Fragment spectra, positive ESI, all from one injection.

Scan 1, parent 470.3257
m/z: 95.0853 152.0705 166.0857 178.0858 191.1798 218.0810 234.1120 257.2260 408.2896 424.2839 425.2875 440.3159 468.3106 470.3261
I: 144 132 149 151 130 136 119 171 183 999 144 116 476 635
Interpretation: Likely formula C29H43NO4 ([M+H]+, ion C29H44NO4+). Estimated probability 0.76. tR 11.8 min.
Assigned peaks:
  470.3261 = precursor
  440.3159 = C28H42NO3+ (CH2O lost)
  424.2839 = C27H38NO3+ (C2H6O lost)
  408.2896 = C27H38NO2+ (C2H6O2 lost)
  257.2260 = C19H29+
  234.1120 = C13H16NO3+
  218.0810 = C12H12NO3+
  178.0858 = C10H12NO2+
  166.0857 = C9H12NO2+
  152.0705 = C8H10NO2+
  95.0853 = C7H11+

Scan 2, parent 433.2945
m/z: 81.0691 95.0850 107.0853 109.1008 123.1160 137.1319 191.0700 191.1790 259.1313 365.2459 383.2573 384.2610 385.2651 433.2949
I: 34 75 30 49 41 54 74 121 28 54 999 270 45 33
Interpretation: Likely formula C26H40O5 ([M+H]+, ion C26H41O5+). Estimated probability 0.86. tR 11.7 min.
Assigned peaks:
  433.2949 = precursor
  383.2573 = C25H35O3+ (CH6O2 lost)
  365.2459 = C25H33O2+ (CH8O3 lost)
  191.0700 = C11H11O3+
  137.1319 = C10H17+
  123.1160 = C9H15+
  109.1008 = C8H13+
  95.0850 = C7H11+

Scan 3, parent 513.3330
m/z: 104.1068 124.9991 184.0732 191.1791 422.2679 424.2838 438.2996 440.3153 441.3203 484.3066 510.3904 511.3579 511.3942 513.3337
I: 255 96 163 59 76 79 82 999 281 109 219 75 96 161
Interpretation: Best ion formula, uncertain: C30H45N2O5+. Another ion of the same compound would help confirm this. Estimated probability 0.68. tR 11.3 min.
Assigned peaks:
  513.3337 = precursor
  484.3066 = C29H42NO5+ (CH3N lost)
  440.3153 = C28H42NO3+ (C2H3NO2 lost)
  438.2996 = C28H40NO3+ (C2H5NO2 lost)
  424.2838 = C27H38NO3+ (C3H7NO2 lost)
  422.2679 = C27H36NO3+ (C3H9NO2 lost)
  184.0732 = C9H12O4+•
  104.1068 = C5H14NO+

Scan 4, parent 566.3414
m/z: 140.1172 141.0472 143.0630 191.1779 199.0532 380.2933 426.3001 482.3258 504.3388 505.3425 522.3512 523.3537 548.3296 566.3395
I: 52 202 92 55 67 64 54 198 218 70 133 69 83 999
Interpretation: Mass differences fit H2O to 548.3296, CO2 to 522.3512. By mass alone: 140.1172 C7H14N3+. tR 11.4 min.

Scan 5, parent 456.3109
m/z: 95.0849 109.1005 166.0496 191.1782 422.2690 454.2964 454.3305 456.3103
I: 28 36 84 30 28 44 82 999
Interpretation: Best ion formula, uncertain: C28H42NO4+. Possibly formed in the source. Estimated probability 0.63. tR 12.0 min.
Assigned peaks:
  456.3103 = precursor
  422.2690 = C27H36NO3+ (CH6O lost)
  166.0496 = C8H8NO3+
  109.1005 = C8H13+
  95.0849 = C7H11+

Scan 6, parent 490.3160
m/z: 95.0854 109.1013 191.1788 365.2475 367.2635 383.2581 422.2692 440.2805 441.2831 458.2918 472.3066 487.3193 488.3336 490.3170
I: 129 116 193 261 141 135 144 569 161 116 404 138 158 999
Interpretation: Likely formula C28H43NO6 ([M+H]+, ion C28H44NO6+). Estimated probability 0.79. tR 11.8 min.
Assigned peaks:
  490.3170 = precursor
  472.3066 = C28H42NO5+ (H2O lost)
  440.2805 = C27H38NO4+ (CH6O2 lost)
  422.2692 = C27H36NO3+ (CH8O3 lost)
  383.2581 = C25H35O3+
  367.2635 = C25H35O2+
  365.2475 = C25H33O2+
  109.1013 = C8H13+
  95.0854 = C7H11+

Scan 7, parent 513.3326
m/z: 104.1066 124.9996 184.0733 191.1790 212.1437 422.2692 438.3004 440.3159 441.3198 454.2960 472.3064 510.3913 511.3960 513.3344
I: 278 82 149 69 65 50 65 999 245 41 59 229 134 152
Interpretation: Best ion formula, uncertain: C26H51NaO6P+. Another ion of the same compound would help confirm this. tR 11.9 min.

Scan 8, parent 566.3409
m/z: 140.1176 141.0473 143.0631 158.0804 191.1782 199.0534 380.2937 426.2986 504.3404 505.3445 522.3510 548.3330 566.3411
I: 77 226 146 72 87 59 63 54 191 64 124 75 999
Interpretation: Mass differences fit CO2 to 522.3510. By mass alone: 140.1176 C7H14N3+. tR 12.0 min.

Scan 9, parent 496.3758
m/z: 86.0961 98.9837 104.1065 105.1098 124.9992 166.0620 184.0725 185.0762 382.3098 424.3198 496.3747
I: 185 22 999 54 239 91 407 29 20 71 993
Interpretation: Likely the lipid LPC O-17:0 (C25H54NO6P, [M+H]+). Estimated probability 0.79. tR 11.4 min.
Assigned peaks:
  496.3747 = precursor
  424.3198 = C21H47NO5P+ (C4H8O lost)
  184.0725 = C5H15NO4P+
  166.0620 = C5H13NO3P+
  124.9992 = C2H6O4P+
  104.1065 = C5H14NO+
  86.0961 = C5H12N+

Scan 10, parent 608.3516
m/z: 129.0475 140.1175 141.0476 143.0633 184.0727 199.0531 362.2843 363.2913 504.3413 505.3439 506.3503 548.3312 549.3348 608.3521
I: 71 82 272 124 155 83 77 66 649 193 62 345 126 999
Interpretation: Mass differences fit C2H4O2 to 548.3312. By mass alone: 140.1175 C7H14N3+. tR 11.7 min.

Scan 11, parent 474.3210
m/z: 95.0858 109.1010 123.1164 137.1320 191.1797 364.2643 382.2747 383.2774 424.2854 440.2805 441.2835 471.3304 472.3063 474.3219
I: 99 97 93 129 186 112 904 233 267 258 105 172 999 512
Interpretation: The ion is C28H44NO5+. Likely class: Steroids and steroid derivatives. Estimated probability 0.97. tR 11.7 min.
Assigned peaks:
  474.3219 = precursor
  440.2805 = C27H38NO4+ (CH6O lost)
  424.2854 = C27H38NO3+ (CH6O2 lost)
  382.2747 = C25H36NO2+ (C3H8O3 lost)
  364.2643 = C25H34NO+
  137.1320 = C10H17+
  123.1164 = C9H15+
  109.1010 = C8H13+
  95.0858 = C7H11+

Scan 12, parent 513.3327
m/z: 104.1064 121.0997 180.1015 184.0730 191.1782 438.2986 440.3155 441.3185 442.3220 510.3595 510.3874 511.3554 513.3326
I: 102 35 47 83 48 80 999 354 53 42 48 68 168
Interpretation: Best ion formula, uncertain: C30H45N2O5+. Another ion of the same compound would help confirm this. Estimated probability 0.74. tR 11.3 min.
Assigned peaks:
  513.3326 = precursor
  440.3155 = C28H42NO3+ (C2H3NO2 lost)
  438.2986 = C28H40NO3+ (C2H5NO2 lost)
  180.1015 = C10H14NO2+
  104.1064 = C5H14NO+

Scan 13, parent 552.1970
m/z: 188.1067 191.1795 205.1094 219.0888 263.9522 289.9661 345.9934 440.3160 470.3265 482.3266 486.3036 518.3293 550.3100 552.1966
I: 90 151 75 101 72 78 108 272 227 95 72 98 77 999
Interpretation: Unknown. tR 11.5 min.

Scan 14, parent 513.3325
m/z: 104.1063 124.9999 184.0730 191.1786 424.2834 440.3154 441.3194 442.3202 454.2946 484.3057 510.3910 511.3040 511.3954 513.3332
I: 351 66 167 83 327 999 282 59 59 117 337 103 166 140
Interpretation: By mass alone: 104.1063 C5H14NO+. tR 12.1 min.

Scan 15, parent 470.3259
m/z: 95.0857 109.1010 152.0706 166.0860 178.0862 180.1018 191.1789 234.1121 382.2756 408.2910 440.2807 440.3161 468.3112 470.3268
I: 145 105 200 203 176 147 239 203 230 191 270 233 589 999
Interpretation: Best ion formula, uncertain: C29H44NO4+. Estimated probability 0.61. tR 11.7 min.
Assigned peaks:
  470.3268 = precursor
  440.3161 = C28H42NO3+ (CH2O lost)
  440.2807 = C27H38NO4+ (C2H6 lost)
  408.2910 = C27H38NO2+ (C2H6O2 lost)
  234.1121 = C13H16NO3+
  180.1018 = C10H14NO2+
  178.0862 = C10H12NO2+
  166.0860 = C9H12NO2+
  152.0706 = C8H10NO2+
  109.1010 = C8H13+
  95.0857 = C7H11+

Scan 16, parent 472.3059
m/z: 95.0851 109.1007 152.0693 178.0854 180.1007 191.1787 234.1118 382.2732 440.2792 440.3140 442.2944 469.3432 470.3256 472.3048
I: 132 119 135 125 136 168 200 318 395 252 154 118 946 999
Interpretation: Likely formula C28H41NO5 ([M+H]+, ion C28H42NO5+). Estimated probability 0.76. tR 11.3 min.
Assigned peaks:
  472.3048 = precursor
  442.2944 = C27H40NO4+ (CH2O lost)
  440.2792 = C27H38NO4+ (CH4O lost)
  382.2732 = C25H36NO2+ (C3H6O3 lost)
  234.1118 = C13H16NO3+
  180.1007 = C10H14NO2+
  178.0854 = C10H12NO2+
  152.0693 = C8H10NO2+
  109.1007 = C8H13+
  95.0851 = C7H11+

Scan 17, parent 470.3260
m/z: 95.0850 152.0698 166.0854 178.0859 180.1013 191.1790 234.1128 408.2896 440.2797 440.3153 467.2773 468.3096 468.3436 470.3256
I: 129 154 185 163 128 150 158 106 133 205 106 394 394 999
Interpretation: Best ion formula, uncertain: C29H44NO4+. Estimated probability 0.61. tR 11.3 min.
Assigned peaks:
  470.3256 = precursor
  440.3153 = C28H42NO3+ (CH2O lost)
  440.2797 = C27H38NO4+ (C2H6 lost)
  408.2896 = C27H38NO2+ (C2H6O2 lost)
  234.1128 = C13H16NO3+
  180.1013 = C10H14NO2+
  178.0859 = C10H12NO2+
  166.0854 = C9H12NO2+
  152.0698 = C8H10NO2+
  95.0850 = C7H11+

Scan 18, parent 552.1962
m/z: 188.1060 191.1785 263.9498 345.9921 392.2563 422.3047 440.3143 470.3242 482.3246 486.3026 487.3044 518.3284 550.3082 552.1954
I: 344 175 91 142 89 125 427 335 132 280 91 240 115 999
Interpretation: Unknown. tR 11.4 min.

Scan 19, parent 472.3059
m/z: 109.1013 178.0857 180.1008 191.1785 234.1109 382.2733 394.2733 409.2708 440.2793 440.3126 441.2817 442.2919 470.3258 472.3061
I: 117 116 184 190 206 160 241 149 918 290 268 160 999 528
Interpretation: Likely formula C28H41NO5 ([M+H]+, ion C28H42NO5+). Estimated probability 0.76. tR 11.3 min.
Assigned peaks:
  472.3061 = precursor
  442.2919 = C27H40NO4+ (CH2O lost)
  440.2793 = C27H38NO4+ (CH4O lost)
  409.2708 = C27H37O3+ (CH5NO2 lost)
  394.2733 = C26H36NO2+ (C2H6O3 lost)
  382.2733 = C25H36NO2+ (C3H6O3 lost)
  234.1109 = C13H16NO3+
  180.1008 = C10H14NO2+
  178.0857 = C10H12NO2+
  109.1013 = C8H13+

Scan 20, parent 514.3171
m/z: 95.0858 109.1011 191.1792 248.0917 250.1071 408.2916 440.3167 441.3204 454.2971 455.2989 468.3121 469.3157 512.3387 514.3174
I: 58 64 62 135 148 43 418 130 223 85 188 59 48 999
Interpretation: Best ion formula, uncertain: C30H44NO6+. Another ion of the same compound would help confirm this. Estimated probability 0.74. tR 11.7 min.
Assigned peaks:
  514.3174 = precursor
  468.3121 = C29H42NO4+ (CH2O2 lost)
  440.3167 = C28H42NO3+ (C2H2O3 lost)
  250.1071 = C13H16NO4+
  248.0917 = C13H14NO4+
  109.1011 = C8H13+
  95.0858 = C7H11+

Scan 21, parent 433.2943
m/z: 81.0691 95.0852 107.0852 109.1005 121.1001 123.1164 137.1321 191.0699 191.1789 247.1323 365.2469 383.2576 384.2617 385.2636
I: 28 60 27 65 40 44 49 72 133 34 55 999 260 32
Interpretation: Likely formula C26H40O5 ([M+H]+, ion C26H41O5+). Estimated probability 0.87. tR 11.8 min.
Assigned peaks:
  383.2576 = C25H35O3+ (CH6O2 lost)
  365.2469 = C25H33O2+ (CH8O3 lost)
  191.0699 = C11H11O3+
  137.1321 = C10H17+
  123.1164 = C9H15+
  109.1005 = C8H13+
  95.0852 = C7H11+

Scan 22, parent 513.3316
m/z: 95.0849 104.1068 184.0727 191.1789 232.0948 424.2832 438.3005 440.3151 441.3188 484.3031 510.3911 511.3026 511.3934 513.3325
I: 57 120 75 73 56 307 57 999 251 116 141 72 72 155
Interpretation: By mass alone: 104.1068 C5H14NO+, 95.0849 C7H11+. tR 12.1 min.

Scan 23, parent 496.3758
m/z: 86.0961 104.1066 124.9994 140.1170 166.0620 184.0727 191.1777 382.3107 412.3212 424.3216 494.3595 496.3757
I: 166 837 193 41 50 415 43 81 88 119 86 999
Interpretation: Likely the lipid LPC O-17:0 (C25H54NO6P, [M+H]+). Estimated probability 0.77. tR 11.5 min.
Assigned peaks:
  496.3757 = precursor
  184.0727 = C5H15NO4P+
  166.0620 = C5H13NO3P+
  124.9994 = C2H6O4P+
  104.1066 = C5H14NO+
  86.0961 = C5H12N+

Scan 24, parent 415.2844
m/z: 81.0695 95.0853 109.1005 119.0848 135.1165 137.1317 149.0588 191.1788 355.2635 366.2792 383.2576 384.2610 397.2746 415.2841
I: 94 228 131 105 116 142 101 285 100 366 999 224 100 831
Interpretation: Likely formula C26H38O4 ([M+H]+, ion C26H39O4+). Estimated probability 0.88. tR 12.0 min.
Assigned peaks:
  415.2841 = precursor
  397.2746 = C26H37O3+ (H2O lost)
  383.2576 = C25H35O3+ (CH4O lost)
  355.2635 = C24H35O2+ (C2H4O2 lost)
  149.0588 = C9H9O2+
  137.1317 = C10H17+
  135.1165 = C10H15+
  119.0848 = C9H11+
  109.1005 = C8H13+
  95.0853 = C7H11+
  81.0695 = C6H9+

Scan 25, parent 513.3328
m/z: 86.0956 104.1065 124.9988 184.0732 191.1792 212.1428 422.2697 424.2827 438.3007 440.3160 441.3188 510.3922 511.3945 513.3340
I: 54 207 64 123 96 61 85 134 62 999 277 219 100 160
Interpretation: By mass alone: 104.1065 C5H14NO+, 86.0956 C5H12N+. tR 12.0 min.

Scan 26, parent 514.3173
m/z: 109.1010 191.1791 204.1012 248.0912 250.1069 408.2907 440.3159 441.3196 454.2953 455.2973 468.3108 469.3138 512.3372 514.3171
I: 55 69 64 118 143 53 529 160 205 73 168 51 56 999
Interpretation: Best ion formula, uncertain: C30H44NO6+. Another ion of the same compound would help confirm this. Estimated probability 0.74. tR 11.6 min.
Assigned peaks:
  514.3171 = precursor
  468.3108 = C29H42NO4+ (CH2O2 lost)
  454.2953 = C28H40NO4+ (C2H4O2 lost)
  440.3159 = C28H42NO3+ (C2H2O3 lost)
  408.2907 = C27H38NO2+
  250.1069 = C13H16NO4+
  248.0912 = C13H14NO4+
  204.1012 = C12H14NO2+
  109.1010 = C8H13+

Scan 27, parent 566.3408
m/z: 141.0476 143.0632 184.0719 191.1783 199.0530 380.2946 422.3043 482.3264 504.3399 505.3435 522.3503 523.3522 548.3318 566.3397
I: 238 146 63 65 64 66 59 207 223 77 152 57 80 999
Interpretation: Mass differences fit CO2 to 522.3503. tR 11.4 min.

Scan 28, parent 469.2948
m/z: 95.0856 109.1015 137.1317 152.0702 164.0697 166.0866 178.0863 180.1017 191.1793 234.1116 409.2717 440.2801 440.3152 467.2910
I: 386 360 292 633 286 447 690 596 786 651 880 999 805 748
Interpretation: Mass differences fit C2H4O2 to 409.2717. By mass alone: 166.0866 C9H12NO2+, 137.1317 C10H17+, 109.1015 C8H13+, 95.0856 C7H11+. tR 11.5 min.

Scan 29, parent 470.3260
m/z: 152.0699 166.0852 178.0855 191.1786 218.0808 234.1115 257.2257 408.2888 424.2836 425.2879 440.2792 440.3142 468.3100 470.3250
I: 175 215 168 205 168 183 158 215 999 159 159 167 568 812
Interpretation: Likely formula C29H43NO4 ([M+H]+, ion C29H44NO4+). Estimated probability 0.76. tR 11.7 min.
Assigned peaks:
  470.3250 = precursor
  440.3142 = C28H42NO3+ (CH2O lost)
  440.2792 = C27H38NO4+ (C2H6 lost)
  424.2836 = C27H38NO3+ (C2H6O lost)
  408.2888 = C27H38NO2+ (C2H6O2 lost)
  257.2257 = C19H29+
  234.1115 = C13H16NO3+
  218.0808 = C12H12NO3+
  178.0855 = C10H12NO2+
  166.0852 = C9H12NO2+
  152.0699 = C8H10NO2+

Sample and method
Sample origin: Hyrtios (sponge)
Method: C18 reversed phase, positive ESI, Bruker ImpactII Qq-TOF
Material: frozen sponge tissue
Setting: Solomon Islands
Extract: dichloromethane-methanol (1:1)
Dataset: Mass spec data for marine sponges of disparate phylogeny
